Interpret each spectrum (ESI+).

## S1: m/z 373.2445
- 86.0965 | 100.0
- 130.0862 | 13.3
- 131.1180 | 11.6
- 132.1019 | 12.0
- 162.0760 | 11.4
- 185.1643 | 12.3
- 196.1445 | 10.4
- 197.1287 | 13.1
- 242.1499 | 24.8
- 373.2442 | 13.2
Main product ions: 242.1499 C11H20N3O3+, 130.0862 C6H12NO2+, 86.0965 C5H12N+. Tentatively Gln-Leu-Ile, CCC(C)C(NC(=O)C(CC(C)C)NC(=O)C(N)CCC(N)=O)C(=O)O or a related isomer (C17H32N4O5, [M+H]+). Estimated probability 0.51. Eluted at 2.0 min.

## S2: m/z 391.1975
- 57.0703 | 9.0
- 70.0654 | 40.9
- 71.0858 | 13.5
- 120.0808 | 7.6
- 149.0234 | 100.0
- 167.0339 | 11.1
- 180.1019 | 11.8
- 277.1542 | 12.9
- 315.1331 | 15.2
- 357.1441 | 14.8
Likely metal adduct ion. Estimated probability 0.52. Eluted at 2.0 min.

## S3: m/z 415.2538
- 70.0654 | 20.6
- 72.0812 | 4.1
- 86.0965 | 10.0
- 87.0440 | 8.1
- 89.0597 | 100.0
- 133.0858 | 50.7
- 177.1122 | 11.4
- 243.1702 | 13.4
By mass alone: 89.0597 C4H9O2+, 87.0440 C4H7O2+, 86.0965 C5H12N+, 70.0654 C4H8N+. Often a marker: 89.0597 (polyethylene glycol unit), 70.0654 (proline immonium); isomers are possible. Candidate ion formulas, none certain: C19H35N4O6+, score 0.20. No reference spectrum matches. Eluted at 1.9 min.

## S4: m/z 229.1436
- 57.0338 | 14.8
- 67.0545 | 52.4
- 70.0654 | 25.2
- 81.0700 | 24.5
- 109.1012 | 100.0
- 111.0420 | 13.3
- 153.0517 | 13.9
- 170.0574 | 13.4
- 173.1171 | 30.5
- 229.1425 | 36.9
By mass alone: 109.1012 C8H13+, 81.0700 C6H9+, 70.0654 C4H8N+, 67.0545 C5H7+, 57.0338 C3H5O+. Often a marker: 70.0654 (proline immonium); isomers are possible. No confident formula. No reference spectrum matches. Eluted at 1.9 min.

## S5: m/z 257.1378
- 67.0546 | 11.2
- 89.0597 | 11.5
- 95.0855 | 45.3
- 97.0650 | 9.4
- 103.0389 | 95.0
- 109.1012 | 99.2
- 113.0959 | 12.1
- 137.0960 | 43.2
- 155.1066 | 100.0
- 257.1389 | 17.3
Neutral losses: C6H10O5 to 95.0855. Fragments: 155.1066 C9H15O2+, 137.0960 C9H13O+, 113.0959 C7H13O+, 109.1012 C8H13+, 103.0389 C4H7O3+, 95.0855 C7H11+. Best ion formula, uncertain: C13H21O5+. Estimated probability 0.58. Eluted at 1.9 min.

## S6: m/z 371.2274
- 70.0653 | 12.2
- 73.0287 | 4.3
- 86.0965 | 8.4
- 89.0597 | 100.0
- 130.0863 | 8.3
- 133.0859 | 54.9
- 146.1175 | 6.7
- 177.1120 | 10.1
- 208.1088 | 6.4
Candidate ion formulas, none certain: C17H31N4O5+, score 0.69. The first would be C17H30N4O5 as [M+H]+. Under C17H31N4O5+: assigned ions: 86.0965 C5H12N+, 70.0653 C4H8N+. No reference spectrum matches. Eluted at 1.8 min.

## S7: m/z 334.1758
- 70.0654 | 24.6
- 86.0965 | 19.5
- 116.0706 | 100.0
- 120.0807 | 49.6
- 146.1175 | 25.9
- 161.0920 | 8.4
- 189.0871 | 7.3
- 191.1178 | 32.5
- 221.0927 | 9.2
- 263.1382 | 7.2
Fragment formulas: 191.1178 C11H15N2O+, 146.1175 C7H16NO2+, 120.0807 C8H10N+, 116.0706 C5H10NO2+. Tentatively Ala-Phe-Pro, CC(N)C(=O)NC(Cc1ccccc1)C(=O)N1CCCC1C(=O)O or a related isomer (C17H23N3O4, [M+H]+). Estimated probability 0.61. Eluted at 1.7 min.
Candidates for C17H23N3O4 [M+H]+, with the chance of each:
  Ala-Phe-Pro, CC(N)C(=O)NC(Cc1ccccc1)C(=O)N1CCCC1C(=O)O, p=0.61
  Phe-Ala-Pro, CC(NC(=O)C(N)Cc1ccccc1)C(=O)N1CCCC1C(=O)O, p=0.11
  other, p=0.28

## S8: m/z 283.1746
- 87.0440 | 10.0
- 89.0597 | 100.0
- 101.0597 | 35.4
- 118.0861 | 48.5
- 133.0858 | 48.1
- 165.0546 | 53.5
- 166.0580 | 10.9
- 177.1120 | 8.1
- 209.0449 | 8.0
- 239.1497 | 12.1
Fragment formulas: 239.1497 C10H23O6+, 177.1120 C8H17O4+, 133.0858 C6H13O3+, 101.0597 C5H9O2+, 89.0597 C4H9O2+, 87.0440 C4H7O2+. Tentatively Hexaethylene glycol, OCCOCCOCCOCCOCCOCCO or a related isomer (C12H26O7, [M+H]+). Class: Organooxygen compounds. Estimated probability 0.60. Eluted at 1.9 min.
Candidates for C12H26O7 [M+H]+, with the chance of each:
  Hexaethylene glycol, OCCOCCOCCOCCOCCOCCO, p=0.47
  CC(OCCOCCO)OC(C)OCCOCCO, p=0.03
  other, p=0.50

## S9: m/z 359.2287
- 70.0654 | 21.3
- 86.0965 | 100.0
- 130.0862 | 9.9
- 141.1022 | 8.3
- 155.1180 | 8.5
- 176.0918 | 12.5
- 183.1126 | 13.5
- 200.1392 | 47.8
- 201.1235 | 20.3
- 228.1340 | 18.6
Peaks explained: 200.1392 C9H18N3O2+, 86.0965 C5H12N+, 70.0654 C4H8N+. Tentatively Asn-Leu-Ile, CCC(C)C(NC(=O)C(CC(C)C)NC(=O)C(N)CC(N)=O)C(=O)O or a related isomer (C16H30N4O5, [M+H]+). Estimated probability 0.52. Eluted at 1.9 min.

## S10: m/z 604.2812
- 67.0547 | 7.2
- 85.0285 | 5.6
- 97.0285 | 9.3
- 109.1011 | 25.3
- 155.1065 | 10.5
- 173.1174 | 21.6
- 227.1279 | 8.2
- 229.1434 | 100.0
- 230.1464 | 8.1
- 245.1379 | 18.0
By mass alone: 109.1011 C8H13+, 85.0285 C4H5O2+, 67.0547 C5H7+. No confident formula. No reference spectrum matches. Eluted at 1.9 min.

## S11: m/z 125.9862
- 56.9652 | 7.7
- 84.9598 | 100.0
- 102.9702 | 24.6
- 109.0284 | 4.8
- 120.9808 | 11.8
Probably not a sample metabolite as such: calcium adduct ion, CaC3H4NO2+. Estimated probability 0.65. Eluted at 1.9 min.

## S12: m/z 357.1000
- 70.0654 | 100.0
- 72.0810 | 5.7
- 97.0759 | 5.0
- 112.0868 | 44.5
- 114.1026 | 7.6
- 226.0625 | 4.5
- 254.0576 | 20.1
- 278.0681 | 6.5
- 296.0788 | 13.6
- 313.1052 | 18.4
By mass alone: 72.0810 C4H10N+, 70.0654 C4H8N+. Often a marker: 70.0654 (proline immonium); isomers are possible. No confident formula. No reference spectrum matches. Eluted at 1.8 min.

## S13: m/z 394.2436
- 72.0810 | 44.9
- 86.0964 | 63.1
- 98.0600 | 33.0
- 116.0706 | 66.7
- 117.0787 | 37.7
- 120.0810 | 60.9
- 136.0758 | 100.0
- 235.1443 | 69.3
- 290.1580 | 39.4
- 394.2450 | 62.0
By mass alone: 120.0810 C8H10N+, 116.0706 C5H10NO2+, 86.0964 C5H12N+, 72.0810 C4H10N+. Often a marker: 120.0810 (phenylalanine immonium), 86.0964 (leucine or isoleucine immonium); isomers are possible. No confident formula. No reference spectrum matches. Eluted at 2.0 min.

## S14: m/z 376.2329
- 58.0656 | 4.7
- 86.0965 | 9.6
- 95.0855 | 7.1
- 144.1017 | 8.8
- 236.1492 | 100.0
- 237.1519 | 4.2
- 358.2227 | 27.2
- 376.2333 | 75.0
Neutral losses: H2O to 358.2227. Fragments: 358.2227 C18H32NO6+, 236.1492 C10H22NO5+, 86.0965 C5H12N+. A weak lead: LDGTS 8:1;O, C18H33NO7, [M+H]+. Estimated probability 0.64. Eluted at 1.8 min.

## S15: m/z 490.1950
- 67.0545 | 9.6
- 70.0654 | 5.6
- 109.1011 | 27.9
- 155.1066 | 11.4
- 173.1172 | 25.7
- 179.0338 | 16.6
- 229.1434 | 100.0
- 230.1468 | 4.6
By mass alone: 109.1011 C8H13+, 70.0654 C4H8N+, 67.0545 C5H7+. No confident formula. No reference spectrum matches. Eluted at 1.9 min.

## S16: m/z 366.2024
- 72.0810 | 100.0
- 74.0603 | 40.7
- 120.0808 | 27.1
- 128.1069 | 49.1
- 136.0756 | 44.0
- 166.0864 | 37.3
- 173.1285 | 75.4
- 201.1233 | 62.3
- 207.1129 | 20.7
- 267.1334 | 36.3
Main product ions: 201.1233 C9H17N2O3+, 173.1285 C8H17N2O2+, 136.0756 C8H10NO+, 128.1069 C7H14NO+, 74.0603 C3H8NO+, 72.0810 C4H10N+. Tentatively Thr-Val-Phe, CC(C)C(NC(=O)C(N)C(C)O)C(=O)NC(Cc1ccccc1)C(=O)O or a related isomer (C18H27N3O5, [M+H]+). Class: Polypeptides. Estimated probability 0.52. Eluted at 1.9 min.
Candidates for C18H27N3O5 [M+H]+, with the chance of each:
  Val-Thr-Phe, CC(C)C(N)C(=O)NC(C(=O)NC(Cc1ccccc1)C(=O)O)C(C)O, p=0.26
  Thr-Val-Phe, CC(C)C(NC(=O)C(N)C(C)O)C(=O)NC(Cc1ccccc1)C(=O)O, p=0.08
  other, p=0.66

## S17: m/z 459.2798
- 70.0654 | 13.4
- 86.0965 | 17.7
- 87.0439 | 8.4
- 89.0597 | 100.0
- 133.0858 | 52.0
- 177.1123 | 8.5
By mass alone: 89.0597 C4H9O2+, 87.0439 C4H7O2+, 86.0965 C5H12N+, 70.0654 C4H8N+. Often a marker: 89.0597 (polyethylene glycol unit), 86.0965 (leucine or isoleucine immonium); isomers are possible. No confident formula. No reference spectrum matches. Eluted at 2.0 min.

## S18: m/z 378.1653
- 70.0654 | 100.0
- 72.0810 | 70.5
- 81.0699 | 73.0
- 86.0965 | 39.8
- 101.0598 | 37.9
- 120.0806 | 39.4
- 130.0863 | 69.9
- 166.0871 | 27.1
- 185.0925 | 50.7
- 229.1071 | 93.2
Fragment formulas: 229.1071 C11H17O5+, 81.0699 C6H9+, 72.0810 C4H10N+, 70.0654 C4H8N+. Tentatively Asp-Pro-Phe, NC(CC(=O)O)C(=O)N1CCCC1C(=O)NC(Cc1ccccc1)C(=O)O or a related isomer (C18H23N3O6, [M+H]+). Estimated probability 0.51. Eluted at 1.8 min.
Candidates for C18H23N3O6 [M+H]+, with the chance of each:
  Asp-Pro-Phe, NC(CC(=O)O)C(=O)N1CCCC1C(=O)NC(Cc1ccccc1)C(=O)O, p=0.27
  other, p=0.73

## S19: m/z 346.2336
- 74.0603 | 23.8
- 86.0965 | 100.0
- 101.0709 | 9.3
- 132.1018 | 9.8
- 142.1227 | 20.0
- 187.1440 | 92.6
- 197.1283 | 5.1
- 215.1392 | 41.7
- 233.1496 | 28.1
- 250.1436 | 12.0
Tentatively Thr-Leu-Ile, CCC(C)C(NC(=O)C(CC(C)C)NC(=O)C(N)C(C)O)C(=O)O or a related isomer (C16H31N3O5, [M+H]+). Estimated probability 0.52. Eluted at 2.0 min.
Candidates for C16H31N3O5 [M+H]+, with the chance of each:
  Thr-Ile-Ile, CCC(C)C(NC(=O)C(NC(=O)C(N)C(C)O)C(C)CC)C(=O)O, p=0.13
  Thr-Ile-Leu, CCC(C)C(NC(=O)C(N)C(C)O)C(=O)NC(CC(C)C)C(=O)O, p=0.07
  Thr-Leu-Ile, CCC(C)C(NC(=O)C(CC(C)C)NC(=O)C(N)C(C)O)C(=O)O, p=0.05
  other, p=0.75

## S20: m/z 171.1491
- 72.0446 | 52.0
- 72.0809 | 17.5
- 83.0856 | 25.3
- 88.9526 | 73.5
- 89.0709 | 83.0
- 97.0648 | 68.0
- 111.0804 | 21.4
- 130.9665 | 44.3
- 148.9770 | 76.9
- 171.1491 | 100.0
Assigned ions: 97.0648 C6H9O+, 89.0709 C3H9N2O+, 72.0446 C3H6NO+. Best ion formula, uncertain: C9H19N2O+. Estimated probability 0.69. Eluted at 1.9 min.
Candidates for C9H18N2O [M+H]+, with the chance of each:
  3-Cyclohexyl-1,1-dimethylurea, CN(C)C(=O)NC1CCCCC1, p=0.07
  1-Cyclohexyl-3-ethylurea, CCNC(=O)NC1CCCCC1, p=0.04
  other, p=0.89

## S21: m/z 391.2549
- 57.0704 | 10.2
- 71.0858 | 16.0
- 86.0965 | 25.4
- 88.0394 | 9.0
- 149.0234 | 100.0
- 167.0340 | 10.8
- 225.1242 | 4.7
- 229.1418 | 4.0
By mass alone: 88.0394 C3H6NO2+, 86.0965 C5H12N+, 71.0858 C5H11+, 57.0704 C4H9+. Often a marker: 86.0965 (leucine or isoleucine immonium); isomers are possible. No confident formula. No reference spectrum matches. Eluted at 2.0 min.

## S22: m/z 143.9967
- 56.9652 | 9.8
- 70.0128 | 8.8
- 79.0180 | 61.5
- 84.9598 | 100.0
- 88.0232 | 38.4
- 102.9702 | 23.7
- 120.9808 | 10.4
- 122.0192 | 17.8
Likely inorganic or metal-containing ion. A better scan would help confirm this. Estimated probability 0.78. Eluted at 1.8 min.

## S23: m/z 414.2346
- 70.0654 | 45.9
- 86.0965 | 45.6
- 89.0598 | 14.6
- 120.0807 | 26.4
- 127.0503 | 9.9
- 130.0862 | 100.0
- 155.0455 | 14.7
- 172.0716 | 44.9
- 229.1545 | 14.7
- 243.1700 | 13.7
By mass alone: 127.0503 C5H7N2O2+, 120.0807 C8H10N+, 89.0598 C4H9O2+, 86.0965 C5H12N+, 70.0654 C4H8N+. Often a marker: 120.0807 (phenylalanine immonium), 70.0654 (proline immonium); isomers are possible. No confident formula. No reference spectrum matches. Eluted at 1.9 min.

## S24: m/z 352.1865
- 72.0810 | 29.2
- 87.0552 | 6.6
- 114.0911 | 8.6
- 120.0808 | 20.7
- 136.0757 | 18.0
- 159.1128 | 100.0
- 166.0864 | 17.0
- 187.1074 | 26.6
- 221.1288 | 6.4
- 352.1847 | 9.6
Assigned ions: 159.1128 C7H15N2O2+, 72.0810 C4H10N+. Tentatively Val-Ser-Phe, CC(C)C(N)C(=O)NC(CO)C(=O)NC(Cc1ccccc1)C(=O)O or a related isomer (C17H25N3O5, [M+H]+). Estimated probability 0.67. Eluted at 1.8 min.
Candidates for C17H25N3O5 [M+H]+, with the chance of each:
  Val-Ser-Phe, CC(C)C(N)C(=O)NC(CO)C(=O)NC(Cc1ccccc1)C(=O)O, p=0.67
  Ser-Val-Phe, CC(C)C(NC(=O)C(N)CO)C(=O)NC(Cc1ccccc1)C(=O)O, p=0.04
  other, p=0.29

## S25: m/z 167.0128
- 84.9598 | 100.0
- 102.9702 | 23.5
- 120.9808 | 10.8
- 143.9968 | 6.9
Likely inorganic or metal-containing ion. Estimated probability 0.80. Eluted at 1.9 min.

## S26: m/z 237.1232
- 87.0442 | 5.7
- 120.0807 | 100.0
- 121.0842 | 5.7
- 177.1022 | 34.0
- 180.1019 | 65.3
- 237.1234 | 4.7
Neutral losses: C2H4O2 to 177.1022. Peaks explained: 180.1019 C10H14NO2+, 177.1022 C10H13N2O+, 120.0807 C8H10N+, 87.0442 C4H7O2+. [M+H]+ of C12H16N2O3; probably methyl (2S)-2-[(2-aminoacetyl)amino]-3-phenylpropanoate, COC(=O)C(Cc1ccccc1)NC(=O)CN or a near isomer. Estimated probability 0.74. Eluted at 1.8 min.
Candidates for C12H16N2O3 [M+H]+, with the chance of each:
  methyl (2S)-2-[(2-aminoacetyl)amino]-3-phenylpropanoate, COC(=O)C(Cc1ccccc1)NC(=O)CN, p=0.74
  other, p=0.26

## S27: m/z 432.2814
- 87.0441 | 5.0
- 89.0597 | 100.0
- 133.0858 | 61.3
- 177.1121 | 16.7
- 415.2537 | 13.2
Fragments: 415.2537 C18H39O10+, 177.1121 C8H17O4+, 133.0858 C6H13O3+, 89.0597 C4H9O2+. Likely Nonaethylene glycol, OCCOCCOCCOCCOCCOCCOCCOCCOCCO (C18H38O10, [M+NH4]+). Estimated probability 0.88. Eluted at 1.9 min.
Candidates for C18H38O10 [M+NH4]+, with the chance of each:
  Nonaethylene glycol, OCCOCCOCCOCCOCCOCCOCCOCCOCCO, p=0.88
  other, p=0.12

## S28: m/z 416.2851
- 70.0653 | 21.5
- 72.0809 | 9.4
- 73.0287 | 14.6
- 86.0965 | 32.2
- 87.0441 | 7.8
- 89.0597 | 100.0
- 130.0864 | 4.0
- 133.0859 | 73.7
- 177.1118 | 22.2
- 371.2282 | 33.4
Neutral losses: C2H7N to 371.2282. Assigned ions: 371.2282 C16H35O9+, 177.1118 C8H17O4+, 133.0859 C6H13O3+, 89.0597 C4H9O2+, 87.0441 C4H7O2+, 73.0287 C3H5O2+. Best ion formula, uncertain: C18H42NO9+. Estimated probability 0.84. Eluted at 1.8 min.

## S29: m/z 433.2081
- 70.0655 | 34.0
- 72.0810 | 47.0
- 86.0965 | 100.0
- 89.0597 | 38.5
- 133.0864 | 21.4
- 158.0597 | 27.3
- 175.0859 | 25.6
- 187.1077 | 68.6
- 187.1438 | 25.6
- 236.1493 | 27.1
Likely formula C21H28N4O6 ([M+H]+, ion C21H29N4O6+). A better scan would help confirm this. Estimated probability 0.78. Eluted at 2.0 min.
Candidates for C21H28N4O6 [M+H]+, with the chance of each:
  CC(C)C(N)C(=O)NC(CCC(=O)O)C(=O)NC(Cc1c[nH]c2ccccc12)C(=O)O, p=0.25
  CC(C)C(NC(=O)C(N)CCC(=O)O)C(=O)NC(Cc1c[nH]c2ccccc12)C(=O)O, p=0.05
  other, p=0.70

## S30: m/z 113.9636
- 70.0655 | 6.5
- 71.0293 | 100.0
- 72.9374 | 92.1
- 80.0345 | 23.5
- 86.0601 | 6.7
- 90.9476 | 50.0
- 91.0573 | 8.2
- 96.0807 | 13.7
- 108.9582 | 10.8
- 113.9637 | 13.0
Probably not a sample metabolite as such: iron adduct ion, FeC2H4NO+. A better scan would help confirm this. Estimated probability 0.95. Eluted at 1.8 min.

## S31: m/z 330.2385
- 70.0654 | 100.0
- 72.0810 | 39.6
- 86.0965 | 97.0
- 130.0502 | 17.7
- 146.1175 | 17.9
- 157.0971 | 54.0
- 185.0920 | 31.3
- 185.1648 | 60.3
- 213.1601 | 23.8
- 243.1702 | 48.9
Assigned ions: 243.1702 C12H23N2O3+, 185.1648 C10H21N2O+, 157.0971 C7H13N2O2+, 86.0965 C5H12N+, 72.0810 C4H10N+, 70.0654 C4H8N+. Likely formula C16H31N3O4 ([M+H]+, ion C16H32N3O4+). Estimated probability 0.82. Eluted at 1.8 min.
Candidates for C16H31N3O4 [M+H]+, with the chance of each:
  Leu-Val-Val, CC(C)CC(N)C(=O)NC(C(=O)NC(C(=O)O)C(C)C)C(C)C, p=0.21
  Ile-Val-Val, CCC(C)C(N)C(=O)NC(C(=O)NC(C(=O)O)C(C)C)C(C)C, p=0.16
  Val-Ile-Val, CCC(C)C(NC(=O)C(N)C(C)C)C(=O)NC(C(=O)O)C(C)C, p=0.08
  Val-Leu-Val, CC(C)CC(NC(=O)C(N)C(C)C)C(=O)NC(C(=O)O)C(C)C, p=0.03
  other, p=0.52

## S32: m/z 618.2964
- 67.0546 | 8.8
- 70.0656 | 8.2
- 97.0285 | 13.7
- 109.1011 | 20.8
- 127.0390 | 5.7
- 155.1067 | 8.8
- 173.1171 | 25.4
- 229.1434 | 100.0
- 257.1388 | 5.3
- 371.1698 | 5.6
Fragments: 229.1434 C12H21O4+, 173.1171 C9H17O3+, 155.1067 C9H15O2+, 109.1011 C8H13+, 97.0285 C5H5O2+, 67.0546 C5H7+. Likely formula C25H44O16 ([M+NH4]+, ion C25H48NO16+). Estimated probability 0.75. Eluted at 2.0 min.

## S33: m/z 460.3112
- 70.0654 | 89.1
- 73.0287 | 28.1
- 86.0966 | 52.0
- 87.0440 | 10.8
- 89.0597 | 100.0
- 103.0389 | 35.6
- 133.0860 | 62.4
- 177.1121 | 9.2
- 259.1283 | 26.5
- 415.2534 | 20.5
Neutral losses: C2H7N to 415.2534. Fragments: 133.0860 C6H13O3+, 103.0389 C4H7O3+, 89.0597 C4H9O2+. Best ion formula, uncertain: C20H46NO10+. Class: Organooxygen compounds. Estimated probability 0.88. Eluted at 1.9 min.

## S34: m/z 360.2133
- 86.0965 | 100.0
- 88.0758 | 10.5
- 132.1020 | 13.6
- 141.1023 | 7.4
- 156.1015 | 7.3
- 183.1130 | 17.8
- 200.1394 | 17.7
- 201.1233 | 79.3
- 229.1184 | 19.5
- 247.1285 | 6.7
Assigned ions: 201.1233 C9H17N2O3+, 86.0965 C5H12N+. Tentatively Leu-Asp-Ile, CCC(C)C(NC(=O)C(CC(=O)O)NC(=O)C(N)CC(C)C)C(=O)O or a related isomer (C16H29N3O6, [M+H]+). Estimated probability 0.51. Eluted at 2.0 min.
Candidates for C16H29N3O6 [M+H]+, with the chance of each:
  Ile-Asp-Ile, CCC(C)C(N)C(=O)NC(CC(=O)O)C(=O)NC(C(=O)O)C(C)CC, p=0.13
  Leu-Asp-Ile, CCC(C)C(NC(=O)C(CC(=O)O)NC(=O)C(N)CC(C)C)C(=O)O, p=0.08
  Ile-Asp-Leu, CCC(C)C(N)C(=O)NC(CC(=O)O)C(=O)NC(CC(C)C)C(=O)O, p=0.06
  Leu-Asp-Leu, CC(C)CC(N)C(=O)NC(CC(=O)O)C(=O)NC(CC(C)C)C(=O)O, p=0.06
  other, p=0.67

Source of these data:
Source given for the study: environmental samples
Instrument: Q Exactive
Preparation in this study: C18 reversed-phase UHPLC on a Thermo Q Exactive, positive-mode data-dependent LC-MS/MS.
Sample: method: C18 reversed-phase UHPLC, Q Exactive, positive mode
Study: EMP 500 Metabolomics
Tags: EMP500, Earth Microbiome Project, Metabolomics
